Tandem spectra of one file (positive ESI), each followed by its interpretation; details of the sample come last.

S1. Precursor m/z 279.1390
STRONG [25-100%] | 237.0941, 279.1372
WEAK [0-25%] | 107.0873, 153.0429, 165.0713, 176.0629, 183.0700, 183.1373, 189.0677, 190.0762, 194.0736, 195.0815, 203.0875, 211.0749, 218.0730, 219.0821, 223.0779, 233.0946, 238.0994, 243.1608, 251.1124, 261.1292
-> Ion formula probably C19H19O2+. It comes off at 183 s.

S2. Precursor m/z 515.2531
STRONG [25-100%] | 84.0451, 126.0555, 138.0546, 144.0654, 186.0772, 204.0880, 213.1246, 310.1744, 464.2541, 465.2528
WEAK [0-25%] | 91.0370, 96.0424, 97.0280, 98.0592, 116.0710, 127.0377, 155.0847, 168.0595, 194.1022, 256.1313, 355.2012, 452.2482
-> By mass alone: 144.0654 C6H10NO3+, 126.0555 C6H8NO2+, 116.0710 C5H10NO2+, 84.0451 C4H6NO+. It comes off at 159 s.

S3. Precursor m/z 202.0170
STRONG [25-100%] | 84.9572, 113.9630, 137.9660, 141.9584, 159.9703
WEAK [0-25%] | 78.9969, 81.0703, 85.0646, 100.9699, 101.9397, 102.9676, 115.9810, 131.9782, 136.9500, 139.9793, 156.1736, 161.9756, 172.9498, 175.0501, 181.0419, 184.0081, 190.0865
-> Reads as inorganic or metal-containing ion. (p = 0.65). It comes off at 139 s.

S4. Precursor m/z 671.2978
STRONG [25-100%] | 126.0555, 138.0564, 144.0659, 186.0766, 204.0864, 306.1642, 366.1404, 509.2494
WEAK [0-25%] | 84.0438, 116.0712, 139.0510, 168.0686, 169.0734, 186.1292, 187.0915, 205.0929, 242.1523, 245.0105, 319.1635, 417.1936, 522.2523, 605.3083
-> By mass alone: 144.0659 C6H10NO3+, 139.0510 C6H7N2O2+, 126.0555 C6H8NO2+, 116.0712 C5H10NO2+. It comes off at 50 s.

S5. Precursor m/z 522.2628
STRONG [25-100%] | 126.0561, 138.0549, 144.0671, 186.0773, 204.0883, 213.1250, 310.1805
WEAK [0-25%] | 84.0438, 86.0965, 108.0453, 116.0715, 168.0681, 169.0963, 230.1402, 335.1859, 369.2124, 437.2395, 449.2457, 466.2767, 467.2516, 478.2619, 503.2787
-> By mass alone: 138.0549 C7H8NO2+, 86.0965 C5H12N+. It comes off at 157 s.

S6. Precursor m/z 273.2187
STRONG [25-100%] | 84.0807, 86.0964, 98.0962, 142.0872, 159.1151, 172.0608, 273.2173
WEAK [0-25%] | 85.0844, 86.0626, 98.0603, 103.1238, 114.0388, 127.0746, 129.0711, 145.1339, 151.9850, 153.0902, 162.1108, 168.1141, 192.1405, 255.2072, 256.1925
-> Ion formula probably C14H29N2O3+. (p = 0.82). It comes off at 158 s.
Annotated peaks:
  84.0807 C5H10N+
  86.0964 C5H12N+
  98.0603 C5H8NO+
  98.0962 C6H12N+
  103.1238 C5H15N2+
  129.0711 C10H9+
  142.0872 C7H12NO2+
  145.1339 C7H17N2O+
  255.2072 C14H27N2O2+ loss of H2O
  273.2173 C14H29N2O3+ precursor

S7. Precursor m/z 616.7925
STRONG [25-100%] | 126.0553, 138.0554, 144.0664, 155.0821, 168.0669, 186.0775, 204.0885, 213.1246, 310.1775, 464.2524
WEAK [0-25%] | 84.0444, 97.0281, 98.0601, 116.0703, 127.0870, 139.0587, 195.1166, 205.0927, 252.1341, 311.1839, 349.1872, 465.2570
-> By mass alone: 155.0821 C7H11N2O2+, 138.0554 C7H8NO2+, 127.0870 C6H11N2O+, 126.0553 C6H8NO2+, 116.0703 C5H10NO2+, 98.0601 C5H8NO+, 84.0444 C4H6NO+. It comes off at 156 s.

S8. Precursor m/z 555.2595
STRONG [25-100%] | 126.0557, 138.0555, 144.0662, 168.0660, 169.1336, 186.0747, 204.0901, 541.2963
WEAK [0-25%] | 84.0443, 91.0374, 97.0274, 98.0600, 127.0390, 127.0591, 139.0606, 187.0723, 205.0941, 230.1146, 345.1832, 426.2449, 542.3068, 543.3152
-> By mass alone: 169.1336 C9H17N2O+, 168.0660 C8H10NO3+, 144.0662 C6H10NO3+, 138.0555 C7H8NO2+, 127.0390 C6H7O3+, 126.0557 C6H8NO2+, 98.0600 C5H8NO+, 84.0443 C4H6NO+. It comes off at 153 s.

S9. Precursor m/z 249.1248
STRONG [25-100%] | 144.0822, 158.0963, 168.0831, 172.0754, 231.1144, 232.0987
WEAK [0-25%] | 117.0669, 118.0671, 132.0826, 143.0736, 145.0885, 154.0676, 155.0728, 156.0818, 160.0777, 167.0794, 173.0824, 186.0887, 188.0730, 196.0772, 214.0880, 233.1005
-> Ion formula probably C13H17N2O3+. Another ion of the same compound would help confirm this. It comes off at 157 s.

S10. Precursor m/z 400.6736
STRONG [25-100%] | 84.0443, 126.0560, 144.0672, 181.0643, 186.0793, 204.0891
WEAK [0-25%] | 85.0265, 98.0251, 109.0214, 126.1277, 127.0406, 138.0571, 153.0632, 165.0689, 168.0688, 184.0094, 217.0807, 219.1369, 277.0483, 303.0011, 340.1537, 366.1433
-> By mass alone: 126.1277 C8H16N+, 84.0443 C4H6NO+. It comes off at 144 s.

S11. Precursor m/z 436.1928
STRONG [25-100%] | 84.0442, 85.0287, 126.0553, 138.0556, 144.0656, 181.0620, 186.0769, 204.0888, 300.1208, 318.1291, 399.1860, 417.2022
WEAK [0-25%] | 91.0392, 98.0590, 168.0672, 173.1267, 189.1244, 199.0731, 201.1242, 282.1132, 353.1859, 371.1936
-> Ion formula probably C17H30N3O10+. (p = 0.53). It comes off at 147 s.
Annotated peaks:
  84.0442 C4H6NO+
  85.0287 C4H5O2+
  91.0392 C3H7O3+
  126.0553 C6H8NO2+
  138.0556 C7H8NO2+
  144.0656 C6H10NO3+
  181.0620 C8H9N2O3+
  186.0769 C8H12NO4+
  189.1244 C8H17N2O3+
  201.1242 C9H17N2O3+
  204.0888 C11H12N2O2+•
  300.1208 C14H20O7+•
  318.1291 C12H20N3O7+

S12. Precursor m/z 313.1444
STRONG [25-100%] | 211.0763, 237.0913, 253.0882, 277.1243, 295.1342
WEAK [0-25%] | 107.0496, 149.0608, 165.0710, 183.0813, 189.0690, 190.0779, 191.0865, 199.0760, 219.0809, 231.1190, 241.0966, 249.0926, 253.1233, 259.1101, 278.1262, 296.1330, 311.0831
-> Ion C19H21O4+, likely [M+H]+ of C19H20O4; structure open. (p = 0.84). It comes off at 197 s.
Structure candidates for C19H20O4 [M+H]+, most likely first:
  O=C1CCc2ccc(O)c(c2)-c2cc(ccc2O)CCC(O)C1 (0.26)
  not listed (0.74)
Annotated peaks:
  107.0496 C7H7O+
  149.0608 C9H9O2+
  165.0710 C13H9+
  183.0813 C13H11O+
  191.0865 C15H11+
  199.0760 C13H11O2+
  211.0763 C14H11O2+
  219.0809 C16H11O+ loss of C3H10O3
  237.0913 C16H13O2+ loss of C3H8O2
  253.1233 C17H17O2+ loss of C2H4O2
  295.1342 C19H19O3+ loss of H2O

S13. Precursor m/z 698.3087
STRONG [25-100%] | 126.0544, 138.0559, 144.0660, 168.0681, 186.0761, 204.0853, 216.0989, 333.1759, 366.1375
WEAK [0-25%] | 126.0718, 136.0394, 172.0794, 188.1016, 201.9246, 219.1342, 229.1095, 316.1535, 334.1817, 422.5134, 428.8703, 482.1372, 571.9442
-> By mass alone: 144.0660 C6H10NO3+. It comes off at 67 s.

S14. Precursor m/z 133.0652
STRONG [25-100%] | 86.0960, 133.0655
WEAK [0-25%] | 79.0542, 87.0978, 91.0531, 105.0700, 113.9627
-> Precursor loses CO to 105.0700. By mass alone: 105.0700 C8H9+, 79.0542 C6H7+. It comes off at 195 s.

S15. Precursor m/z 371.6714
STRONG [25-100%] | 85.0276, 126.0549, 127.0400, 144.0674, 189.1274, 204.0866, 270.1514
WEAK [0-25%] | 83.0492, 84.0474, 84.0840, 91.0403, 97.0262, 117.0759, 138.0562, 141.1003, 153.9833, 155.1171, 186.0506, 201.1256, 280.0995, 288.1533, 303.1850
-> By mass alone: 126.0549 C6H8NO2+, 83.0492 C5H7O+. It comes off at 61 s.

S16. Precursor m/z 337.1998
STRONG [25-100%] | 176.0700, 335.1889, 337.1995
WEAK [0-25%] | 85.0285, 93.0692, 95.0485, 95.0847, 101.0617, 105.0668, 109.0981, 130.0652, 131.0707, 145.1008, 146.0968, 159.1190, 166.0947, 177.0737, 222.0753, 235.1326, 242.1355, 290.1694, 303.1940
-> By mass alone: 146.0968 C10H12N+, 130.0652 C9H8N+, 85.0285 C4H5O2+. It comes off at 199 s.

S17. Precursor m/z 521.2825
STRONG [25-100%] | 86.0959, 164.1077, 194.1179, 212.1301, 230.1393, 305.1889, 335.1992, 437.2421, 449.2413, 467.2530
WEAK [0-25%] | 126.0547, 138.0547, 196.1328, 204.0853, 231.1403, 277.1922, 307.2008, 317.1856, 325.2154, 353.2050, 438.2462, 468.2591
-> Ion C22H41N4O10+, likely [M+H]+ of C22H40N4O10; structure open. It comes off at 155 s.

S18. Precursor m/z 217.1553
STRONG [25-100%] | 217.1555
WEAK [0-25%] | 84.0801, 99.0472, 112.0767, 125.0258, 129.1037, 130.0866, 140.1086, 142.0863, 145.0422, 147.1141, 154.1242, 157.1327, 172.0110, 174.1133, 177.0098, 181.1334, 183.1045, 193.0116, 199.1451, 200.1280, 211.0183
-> Ion C10H21N2O3+, likely [M+H]+ of C10H20N2O3; structure open. It comes off at 43 s.

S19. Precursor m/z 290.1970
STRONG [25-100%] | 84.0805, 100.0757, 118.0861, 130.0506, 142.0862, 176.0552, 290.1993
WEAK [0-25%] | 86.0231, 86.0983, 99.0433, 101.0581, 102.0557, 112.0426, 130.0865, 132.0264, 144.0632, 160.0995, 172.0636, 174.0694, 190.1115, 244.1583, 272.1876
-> By mass alone: 142.0862 C7H12NO2+, 130.0865 C6H12NO2+, 130.0506 C5H8NO3+, 118.0861 C5H12NO2+, 102.0557 C4H8NO2+, 100.0757 C5H10NO+, 84.0805 C5H10N+. It comes off at 169 s.

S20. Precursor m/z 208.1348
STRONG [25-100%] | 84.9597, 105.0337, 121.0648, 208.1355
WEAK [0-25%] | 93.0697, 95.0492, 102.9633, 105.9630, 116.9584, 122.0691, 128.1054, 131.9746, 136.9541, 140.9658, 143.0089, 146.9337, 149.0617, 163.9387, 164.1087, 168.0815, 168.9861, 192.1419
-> Ion formula probably C12H18NO2+. This scan alone may not settle the call. (p = 0.88). It comes off at 85 s.
Annotated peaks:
  93.0697 C7H9+
  95.0492 C6H7O+
  105.0337 C7H5O+
  121.0648 C8H9O+ loss of C4H9NO
  208.1355 C12H18NO2+ precursor

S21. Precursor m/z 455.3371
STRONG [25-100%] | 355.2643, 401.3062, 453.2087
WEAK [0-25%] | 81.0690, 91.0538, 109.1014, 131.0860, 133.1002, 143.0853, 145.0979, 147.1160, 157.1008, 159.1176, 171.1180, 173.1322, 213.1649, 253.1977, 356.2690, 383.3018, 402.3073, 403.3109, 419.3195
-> By mass alone: 159.1176 C12H15+, 145.0979 C6H13N2O2+, 143.0853 C11H11+, 131.0860 C10H11+, 109.1014 C8H13+. It comes off at 210 s.

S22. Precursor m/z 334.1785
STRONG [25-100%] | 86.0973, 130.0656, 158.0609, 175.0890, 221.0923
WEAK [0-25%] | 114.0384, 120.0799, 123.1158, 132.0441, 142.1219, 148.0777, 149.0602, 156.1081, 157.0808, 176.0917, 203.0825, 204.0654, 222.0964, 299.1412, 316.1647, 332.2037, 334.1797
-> By mass alone: 130.0656 C9H8N+. It comes off at 171 s.

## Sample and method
Species: Homo sapiens
Mass spectrometer: maXis
This injection: clinical group: rotavirus vaccine responder; material: stool; extract: 90% ethanol; cesarean delivery: Yes; treatment: antibiotic use: <6 months
Project: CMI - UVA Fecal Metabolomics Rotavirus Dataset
